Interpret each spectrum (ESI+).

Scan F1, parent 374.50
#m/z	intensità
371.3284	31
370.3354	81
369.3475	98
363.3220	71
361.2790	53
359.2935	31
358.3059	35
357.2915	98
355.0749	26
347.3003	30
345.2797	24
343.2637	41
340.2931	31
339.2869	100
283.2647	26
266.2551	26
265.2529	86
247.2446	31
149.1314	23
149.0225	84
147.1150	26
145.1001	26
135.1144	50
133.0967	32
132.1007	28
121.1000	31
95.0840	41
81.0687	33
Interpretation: Likely siloxane background ion. A better scan would help confirm this. (p = 0.93). Elutes at 1342 s.

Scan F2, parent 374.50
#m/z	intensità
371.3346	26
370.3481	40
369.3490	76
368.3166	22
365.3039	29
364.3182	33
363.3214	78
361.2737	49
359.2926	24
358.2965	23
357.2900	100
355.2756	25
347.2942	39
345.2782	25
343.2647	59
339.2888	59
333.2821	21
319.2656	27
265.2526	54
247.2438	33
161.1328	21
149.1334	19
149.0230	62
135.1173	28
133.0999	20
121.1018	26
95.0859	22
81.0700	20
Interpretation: Likely siloxane background ion. A better scan would help confirm this. (p = 0.93). Elutes at 1343 s.

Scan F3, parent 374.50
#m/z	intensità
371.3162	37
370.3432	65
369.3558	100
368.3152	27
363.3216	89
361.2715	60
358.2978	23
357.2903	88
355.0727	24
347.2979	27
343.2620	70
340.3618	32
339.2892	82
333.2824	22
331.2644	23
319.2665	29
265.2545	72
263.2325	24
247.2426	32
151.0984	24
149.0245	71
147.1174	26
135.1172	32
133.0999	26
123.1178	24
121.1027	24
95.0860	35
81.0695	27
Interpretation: Likely siloxane background ion. A better scan would help confirm this. (p = 0.93). Elutes at 1344 s.

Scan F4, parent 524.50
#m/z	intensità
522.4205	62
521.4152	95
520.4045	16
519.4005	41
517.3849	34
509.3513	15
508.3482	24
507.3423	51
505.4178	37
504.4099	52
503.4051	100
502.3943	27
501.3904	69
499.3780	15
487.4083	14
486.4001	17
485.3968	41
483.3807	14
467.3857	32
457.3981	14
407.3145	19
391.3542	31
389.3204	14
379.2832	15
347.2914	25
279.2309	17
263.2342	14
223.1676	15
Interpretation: Likely siloxane background ion. A better scan would help confirm this. (p = 0.93). Elutes at 1344 s.

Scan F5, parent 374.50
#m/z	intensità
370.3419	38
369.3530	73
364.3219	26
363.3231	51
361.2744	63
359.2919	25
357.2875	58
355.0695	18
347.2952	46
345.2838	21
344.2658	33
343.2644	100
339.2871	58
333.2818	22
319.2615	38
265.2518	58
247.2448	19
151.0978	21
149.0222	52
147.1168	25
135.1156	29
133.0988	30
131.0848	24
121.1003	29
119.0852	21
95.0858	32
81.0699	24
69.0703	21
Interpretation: Likely siloxane background ion. A better scan would help confirm this. (p = 0.93). Elutes at 1344 s.

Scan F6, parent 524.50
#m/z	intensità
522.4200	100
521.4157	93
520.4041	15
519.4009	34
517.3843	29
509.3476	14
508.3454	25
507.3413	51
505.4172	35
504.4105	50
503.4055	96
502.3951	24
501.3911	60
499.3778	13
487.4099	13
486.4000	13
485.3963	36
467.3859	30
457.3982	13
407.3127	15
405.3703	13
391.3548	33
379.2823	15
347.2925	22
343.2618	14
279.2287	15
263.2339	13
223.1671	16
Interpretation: Likely siloxane background ion. A better scan would help confirm this. (p = 0.93). Elutes at 1344 s.

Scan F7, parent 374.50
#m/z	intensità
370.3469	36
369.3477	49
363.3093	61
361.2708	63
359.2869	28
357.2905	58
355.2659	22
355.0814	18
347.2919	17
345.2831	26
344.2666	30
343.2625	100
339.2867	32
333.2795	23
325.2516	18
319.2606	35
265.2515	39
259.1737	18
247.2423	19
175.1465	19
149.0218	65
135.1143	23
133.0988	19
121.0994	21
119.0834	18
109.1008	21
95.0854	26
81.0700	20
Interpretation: Likely siloxane background ion. A better scan would help confirm this. (p = 0.93). Elutes at 1345 s.

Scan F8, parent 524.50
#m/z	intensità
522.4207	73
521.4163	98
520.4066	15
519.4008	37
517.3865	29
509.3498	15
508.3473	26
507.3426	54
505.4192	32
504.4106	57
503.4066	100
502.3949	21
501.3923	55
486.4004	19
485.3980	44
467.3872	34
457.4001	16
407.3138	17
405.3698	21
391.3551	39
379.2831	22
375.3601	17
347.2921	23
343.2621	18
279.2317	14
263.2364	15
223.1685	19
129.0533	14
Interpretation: Likely siloxane background ion. A better scan would help confirm this. (p = 0.93). Elutes at 1345 s.

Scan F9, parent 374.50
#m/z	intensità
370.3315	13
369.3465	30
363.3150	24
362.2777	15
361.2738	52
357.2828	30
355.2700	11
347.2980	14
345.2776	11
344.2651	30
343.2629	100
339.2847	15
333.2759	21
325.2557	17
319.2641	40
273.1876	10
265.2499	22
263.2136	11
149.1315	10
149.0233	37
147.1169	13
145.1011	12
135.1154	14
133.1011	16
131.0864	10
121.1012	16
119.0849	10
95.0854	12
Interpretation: Likely siloxane background ion. A better scan would help confirm this. (p = 0.93). Elutes at 1346 s.

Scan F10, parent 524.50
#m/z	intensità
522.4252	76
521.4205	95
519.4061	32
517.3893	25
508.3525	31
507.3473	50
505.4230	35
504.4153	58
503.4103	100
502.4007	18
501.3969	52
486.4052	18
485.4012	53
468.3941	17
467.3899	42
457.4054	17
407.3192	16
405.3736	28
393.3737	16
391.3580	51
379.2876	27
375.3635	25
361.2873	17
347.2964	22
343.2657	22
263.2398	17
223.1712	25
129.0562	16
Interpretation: Likely siloxane background ion. A better scan would help confirm this. (p = 0.93). Elutes at 1346 s.

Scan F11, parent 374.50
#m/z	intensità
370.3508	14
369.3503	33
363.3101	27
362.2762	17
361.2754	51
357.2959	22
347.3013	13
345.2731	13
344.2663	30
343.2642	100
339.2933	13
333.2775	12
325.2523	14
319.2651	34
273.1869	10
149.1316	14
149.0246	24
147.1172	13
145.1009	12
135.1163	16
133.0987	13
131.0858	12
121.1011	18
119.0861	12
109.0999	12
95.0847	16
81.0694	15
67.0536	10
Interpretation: Likely siloxane background ion. A better scan would help confirm this. (p = 0.93). Elutes at 1346 s.

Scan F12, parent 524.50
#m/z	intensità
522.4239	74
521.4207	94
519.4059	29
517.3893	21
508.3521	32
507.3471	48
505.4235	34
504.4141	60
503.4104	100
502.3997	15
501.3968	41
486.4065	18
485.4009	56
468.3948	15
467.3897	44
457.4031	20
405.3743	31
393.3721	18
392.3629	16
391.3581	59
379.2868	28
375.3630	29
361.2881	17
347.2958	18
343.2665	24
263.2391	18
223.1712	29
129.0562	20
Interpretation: Likely siloxane background ion. A better scan would help confirm this. (p = 0.93). Elutes at 1346 s.

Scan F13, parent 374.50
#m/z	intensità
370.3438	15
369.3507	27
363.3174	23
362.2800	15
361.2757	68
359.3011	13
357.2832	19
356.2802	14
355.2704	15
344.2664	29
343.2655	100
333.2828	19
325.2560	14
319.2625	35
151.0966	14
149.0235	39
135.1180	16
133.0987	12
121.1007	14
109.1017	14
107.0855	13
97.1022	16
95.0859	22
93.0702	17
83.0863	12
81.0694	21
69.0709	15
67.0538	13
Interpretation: Likely siloxane background ion. A better scan would help confirm this. (p = 0.93). Elutes at 1347 s.

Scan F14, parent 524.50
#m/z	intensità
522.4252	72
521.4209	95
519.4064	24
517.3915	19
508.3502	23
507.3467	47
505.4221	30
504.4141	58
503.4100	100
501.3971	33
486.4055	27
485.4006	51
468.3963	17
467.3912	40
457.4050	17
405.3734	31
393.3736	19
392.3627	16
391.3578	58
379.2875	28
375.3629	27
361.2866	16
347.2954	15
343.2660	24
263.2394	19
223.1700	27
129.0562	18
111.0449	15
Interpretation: Likely siloxane background ion. A better scan would help confirm this. (p = 0.93). Elutes at 1347 s.

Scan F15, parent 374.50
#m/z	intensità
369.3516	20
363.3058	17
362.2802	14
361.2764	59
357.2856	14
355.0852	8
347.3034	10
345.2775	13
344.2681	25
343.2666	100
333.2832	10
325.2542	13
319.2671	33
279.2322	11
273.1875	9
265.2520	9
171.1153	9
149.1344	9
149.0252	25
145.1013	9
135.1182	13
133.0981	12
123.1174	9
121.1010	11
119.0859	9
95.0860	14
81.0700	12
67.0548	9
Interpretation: Likely siloxane background ion. A better scan would help confirm this. (p = 0.93). Elutes at 1348 s.

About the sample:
Source: Homo sapiens
MS platform: TripleTOF 5600+
Sample metadata: clinical group: NASH without carcinoma; material: serum; method: SWATH positive mode
Data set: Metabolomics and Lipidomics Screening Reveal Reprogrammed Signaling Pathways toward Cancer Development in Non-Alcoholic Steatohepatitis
Tags: NASH, HCC, Cancer, Metabolomics
